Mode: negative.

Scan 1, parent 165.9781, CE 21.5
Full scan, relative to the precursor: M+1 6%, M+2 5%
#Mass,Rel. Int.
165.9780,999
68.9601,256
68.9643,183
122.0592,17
Likely inorganic or metal-containing ion. Estimated probability 0.80. Eluted at 1429 s.

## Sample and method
Sample origin: Solanum lycopersicum
Instrument: Thermo Q Exactive Plus Orbitrap
Study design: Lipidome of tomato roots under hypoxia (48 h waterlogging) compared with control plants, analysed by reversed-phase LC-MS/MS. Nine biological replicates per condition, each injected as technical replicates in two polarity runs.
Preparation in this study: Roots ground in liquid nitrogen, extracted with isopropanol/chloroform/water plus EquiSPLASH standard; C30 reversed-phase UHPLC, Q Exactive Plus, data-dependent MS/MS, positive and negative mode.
Run details: material: roots; strain: Moneymaker; treatment: hypoxia (48 h waterlogging); extract: isopropanol/chloroform/methanol lipid extraction; method: C30 reversed phase, negative mode
Dataset: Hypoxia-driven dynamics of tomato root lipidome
